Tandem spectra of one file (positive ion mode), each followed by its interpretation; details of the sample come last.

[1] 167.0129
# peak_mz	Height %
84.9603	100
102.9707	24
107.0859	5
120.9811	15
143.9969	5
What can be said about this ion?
Reads as inorganic or metal-containing ion. Estimated probability 0.80. tR 0.7 min.

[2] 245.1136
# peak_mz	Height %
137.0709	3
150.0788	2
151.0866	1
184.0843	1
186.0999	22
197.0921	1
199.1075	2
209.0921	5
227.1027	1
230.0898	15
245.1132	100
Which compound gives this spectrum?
[M+H]+ of C10H16N2O5, probably Palythine, COC1=C(NCC(=O)O)CC(O)(CO)CC1=N. Class: Carboxylic acids and derivatives. Estimated probability 0.79. tR 0.8 min.
Peak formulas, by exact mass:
  137.0709 C7H9N2O+
  151.0866 C8H11N2O+ (C2H6O4 lost)
  197.0921 C9H13N2O3+ (CH4O2 lost)
  199.1075 C9H15N2O3+ (CH2O2 lost)
  209.0921 C10H13N2O3+ (2 H2O lost)
  227.1027 C10H15N2O4+ (H2O lost)
  230.0898 C9H14N2O5+•
  245.1132 C10H17N2O5+ (precursor)
Ranked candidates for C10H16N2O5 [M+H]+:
  Palythine, COC1=C(NCC(=O)O)CC(O)(CO)CC1=N: 0.79
  none of these: 0.21

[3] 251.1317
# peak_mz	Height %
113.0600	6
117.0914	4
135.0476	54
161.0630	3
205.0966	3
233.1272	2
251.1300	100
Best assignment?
Fragments with one fitting formula: 117.0914 C6H13O2+. tR 0.9 min.

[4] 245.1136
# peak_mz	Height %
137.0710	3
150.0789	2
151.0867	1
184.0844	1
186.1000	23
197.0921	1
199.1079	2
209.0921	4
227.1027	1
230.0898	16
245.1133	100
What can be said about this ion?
[M+H]+ of C10H16N2O5, probably Palythine, COC1=C(NCC(=O)O)CC(O)(CO)CC1=N. Class: Carboxylic acids and derivatives. Estimated probability 0.79. tR 0.9 min.
Peak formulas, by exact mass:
  137.0710 C7H9N2O+
  151.0867 C8H11N2O+ (C2H6O4 lost)
  197.0921 C9H13N2O3+ (CH4O2 lost)
  199.1079 C9H15N2O3+ (CH2O2 lost)
  209.0921 C10H13N2O3+ (2 H2O lost)
  227.1027 C10H15N2O4+ (H2O lost)
  230.0898 C9H14N2O5+•
  245.1133 C10H17N2O5+ (precursor)
Ranked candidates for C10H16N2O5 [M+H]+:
  Palythine, COC1=C(NCC(=O)O)CC(O)(CO)CC1=N: 0.79
  none of these: 0.21

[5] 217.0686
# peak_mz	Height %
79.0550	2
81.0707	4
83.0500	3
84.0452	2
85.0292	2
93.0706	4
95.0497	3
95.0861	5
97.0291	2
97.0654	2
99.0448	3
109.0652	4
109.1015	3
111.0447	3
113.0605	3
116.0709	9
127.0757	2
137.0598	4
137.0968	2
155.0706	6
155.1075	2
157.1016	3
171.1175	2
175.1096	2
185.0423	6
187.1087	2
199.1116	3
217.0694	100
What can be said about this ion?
Neutral losses: CH4O to 185.0423. Fragments with one fitting formula: 157.1016 C12H13+, 93.0706 C7H9+, 84.0452 C4H6NO+. Often a marker: 84.0452 (glutamate or glutamine fragment); isomers are possible. tR 0.9 min.

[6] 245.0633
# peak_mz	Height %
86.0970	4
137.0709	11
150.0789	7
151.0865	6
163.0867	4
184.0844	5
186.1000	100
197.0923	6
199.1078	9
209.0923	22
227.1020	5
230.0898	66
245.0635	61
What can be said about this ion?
Ion formula probably C8H14NaO7+. This ion alone may not settle the call. tR 0.9 min.

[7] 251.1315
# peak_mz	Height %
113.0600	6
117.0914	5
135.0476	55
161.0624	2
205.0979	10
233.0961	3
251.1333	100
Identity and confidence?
Fragments with one fitting formula: 117.0914 C6H13O2+. tR 1.0 min.

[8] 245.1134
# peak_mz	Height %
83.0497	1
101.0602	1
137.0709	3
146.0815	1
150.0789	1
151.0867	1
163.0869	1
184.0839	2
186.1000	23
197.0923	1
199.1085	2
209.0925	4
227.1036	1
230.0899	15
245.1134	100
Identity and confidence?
[M+H]+ of C10H16N2O5, probably Palythine, COC1=C(NCC(=O)O)CC(O)(CO)CC1=N. Class: Carboxylic acids and derivatives. Estimated probability 0.77. tR 1.0 min.
Peak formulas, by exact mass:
  83.0497 C5H7O+
  101.0602 C5H9O2+
  137.0709 C7H9N2O+
  146.0815 C6H12NO3+ (C4H5NO2 lost)
  151.0867 C8H11N2O+ (C2H6O4 lost)
  163.0869 C9H11N2O+ (CH6O4 lost)
  197.0923 C9H13N2O3+ (CH4O2 lost)
  199.1085 C9H15N2O3+ (CH2O2 lost)
  209.0925 C10H13N2O3+ (2 H2O lost)
  227.1036 C10H15N2O4+ (H2O lost)
  230.0899 C9H14N2O5+•
  245.1134 C10H17N2O5+ (precursor)
Ranked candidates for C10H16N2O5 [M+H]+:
  Palythine, COC1=C(NCC(=O)O)CC(O)(CO)CC1=N: 0.77
  none of these: 0.23

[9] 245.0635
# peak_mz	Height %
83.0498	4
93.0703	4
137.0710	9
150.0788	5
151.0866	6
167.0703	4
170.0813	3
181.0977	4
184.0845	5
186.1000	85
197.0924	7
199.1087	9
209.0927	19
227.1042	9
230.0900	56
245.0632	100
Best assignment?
Fragments with one fitting formula: 137.0710 C7H9N2O+. tR 1.0 min.

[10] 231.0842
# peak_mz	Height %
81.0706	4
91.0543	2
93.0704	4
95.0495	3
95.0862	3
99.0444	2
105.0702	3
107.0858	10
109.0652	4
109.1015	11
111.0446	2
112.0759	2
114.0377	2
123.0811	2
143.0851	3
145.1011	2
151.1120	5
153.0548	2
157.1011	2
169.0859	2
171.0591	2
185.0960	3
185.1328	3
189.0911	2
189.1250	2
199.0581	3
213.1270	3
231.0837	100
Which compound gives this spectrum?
Neutral losses: CH4O to 199.0581. Fragments with one fitting formula: 157.1011 C12H13+, 145.1011 C11H13+, 112.0759 C6H10NO+, 107.0858 C8H11+, 105.0702 C8H9+, 95.0495 C6H7O+, 93.0704 C7H9+, 91.0543 C7H7+, 81.0706 C6H9+. Often a marker: 91.0543 (benzyl or tropylium); isomers are possible. tR 1.0 min.

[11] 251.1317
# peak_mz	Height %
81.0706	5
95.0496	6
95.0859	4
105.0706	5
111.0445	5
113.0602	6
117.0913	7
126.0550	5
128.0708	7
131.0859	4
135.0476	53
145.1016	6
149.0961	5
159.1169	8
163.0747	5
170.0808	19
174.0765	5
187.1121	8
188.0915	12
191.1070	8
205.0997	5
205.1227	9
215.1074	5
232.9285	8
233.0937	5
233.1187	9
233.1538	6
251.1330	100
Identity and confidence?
Fragments with one fitting formula: 159.1169 C12H15+, 145.1016 C11H13+, 131.0859 C10H11+, 117.0913 C6H13O2+, 105.0706 C8H9+, 95.0859 C7H11+, 81.0706 C6H9+. tR 1.1 min.

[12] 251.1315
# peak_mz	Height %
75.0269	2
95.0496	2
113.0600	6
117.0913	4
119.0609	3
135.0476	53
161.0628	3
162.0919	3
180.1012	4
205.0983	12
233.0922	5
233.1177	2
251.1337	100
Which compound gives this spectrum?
Fragments with one fitting formula: 119.0609 C7H7N2+, 117.0913 C6H13O2+. Tentative formulas, best first: C11H23O4S+, score 0.21. tR 1.2 min.

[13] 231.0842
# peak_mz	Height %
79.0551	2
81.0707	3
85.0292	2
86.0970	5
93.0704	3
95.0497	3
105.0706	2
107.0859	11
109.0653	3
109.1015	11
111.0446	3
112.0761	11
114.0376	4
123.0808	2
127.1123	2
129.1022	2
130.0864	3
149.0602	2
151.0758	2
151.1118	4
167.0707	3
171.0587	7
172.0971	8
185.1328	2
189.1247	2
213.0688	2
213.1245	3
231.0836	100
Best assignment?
Fragments with one fitting formula: 112.0761 C6H10NO+, 107.0859 C8H11+, 105.0706 C8H9+, 95.0497 C6H7O+, 93.0704 C7H9+. tR 1.2 min.

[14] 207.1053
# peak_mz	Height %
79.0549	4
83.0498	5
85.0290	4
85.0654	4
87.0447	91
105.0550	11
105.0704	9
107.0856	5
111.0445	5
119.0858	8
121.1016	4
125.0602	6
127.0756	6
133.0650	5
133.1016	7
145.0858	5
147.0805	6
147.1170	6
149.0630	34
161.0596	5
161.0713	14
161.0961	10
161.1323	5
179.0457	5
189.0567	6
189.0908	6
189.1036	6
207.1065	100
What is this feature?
Tentative formulas, best first: C9H19O3S+, score 0.76. The first would be C9H18O3S as [M+H]+. Assuming C9H19O3S+: fragment formulas: 149.0630 C6H13O2S+, 145.0858 C7H13O3+, 127.0756 C7H11O2+, 125.0602 C7H9O2+, 121.1016 C9H13+, 119.0858 C9H11+, 111.0445 C6H7O2+, 107.0856 C8H11+, 105.0704 C8H9+, 105.0550 C4H9O3+, 87.0447 C4H7O2+, 85.0654 C5H9O+, 85.0290 C4H5O2+, 83.0498 C5H7O+, 79.0549 C6H7+. tR 1.2 min.

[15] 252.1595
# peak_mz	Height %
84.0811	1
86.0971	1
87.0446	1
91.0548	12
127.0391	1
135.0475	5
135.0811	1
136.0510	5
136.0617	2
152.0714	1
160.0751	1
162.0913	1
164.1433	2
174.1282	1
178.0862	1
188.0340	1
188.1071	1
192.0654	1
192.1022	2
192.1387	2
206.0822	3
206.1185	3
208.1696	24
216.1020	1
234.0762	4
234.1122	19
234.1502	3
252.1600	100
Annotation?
Ion formula probably C14H22NO3+. Estimated probability 0.79. tR 1.3 min.
Peak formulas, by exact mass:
  84.0811 C5H10N+
  86.0971 C5H12N+
  87.0446 C4H7O2+
  91.0548 C7H7+
  127.0391 C6H7O3+
  135.0811 C9H11O+
  152.0714 C8H10NO2+
  162.0913 C10H12NO+ (C4H10O2 lost)
  164.1433 C11H18N+ (C3H4O3 lost)
  174.1282 C12H16N+ (C2H6O3 lost)
  178.0862 C10H12NO2+ (C4H10O lost)
  188.1071 C12H14NO+ (C2H8O2 lost)
  192.1022 C11H14NO2+ (C3H8O lost)
  192.1387 C12H18NO+ (C2H4O2 lost)
  206.1185 C12H16NO2+ (C2H6O lost)
  208.1696 C13H22NO+ (CO2 lost)
  234.1502 C14H20NO2+ (H2O lost)
  252.1600 C14H22NO3+ (precursor)

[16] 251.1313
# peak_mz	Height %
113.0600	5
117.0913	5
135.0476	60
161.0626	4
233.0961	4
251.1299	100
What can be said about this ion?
Fragments with one fitting formula: 117.0913 C6H13O2+. Tentative formulas, best first: C11H23O4S+, score 0.33. tR 1.4 min.

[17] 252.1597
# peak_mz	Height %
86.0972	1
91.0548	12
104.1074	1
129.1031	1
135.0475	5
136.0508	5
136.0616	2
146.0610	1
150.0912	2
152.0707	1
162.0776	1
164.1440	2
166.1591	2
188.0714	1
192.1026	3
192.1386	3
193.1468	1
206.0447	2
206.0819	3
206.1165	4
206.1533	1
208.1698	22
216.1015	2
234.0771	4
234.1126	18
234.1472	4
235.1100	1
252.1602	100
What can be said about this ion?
Ion formula probably C14H22NO3+. tR 1.4 min.

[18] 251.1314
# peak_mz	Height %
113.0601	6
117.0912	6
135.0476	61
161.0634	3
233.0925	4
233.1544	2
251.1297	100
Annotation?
Fragments with one fitting formula: 117.0912 C6H13O2+. Tentative formulas, best first: C11H23O4S+, score 0.19. tR 1.4 min.

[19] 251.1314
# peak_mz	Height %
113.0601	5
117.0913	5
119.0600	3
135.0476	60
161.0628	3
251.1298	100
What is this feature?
Fragments with one fitting formula: 117.0913 C6H13O2+. Tentative formulas, best first: C11H23O4S+, score 0.38. tR 1.5 min.

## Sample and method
Source given for the study: environmental samples
Acquired on: Q Exactive
Preparation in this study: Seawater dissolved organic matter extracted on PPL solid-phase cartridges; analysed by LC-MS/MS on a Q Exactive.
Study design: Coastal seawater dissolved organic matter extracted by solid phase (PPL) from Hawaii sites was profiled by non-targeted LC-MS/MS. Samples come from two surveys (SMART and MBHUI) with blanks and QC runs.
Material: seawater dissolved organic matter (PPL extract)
Setting: coastal survey (SMART)
Extract: PPL solid phase extraction
Project: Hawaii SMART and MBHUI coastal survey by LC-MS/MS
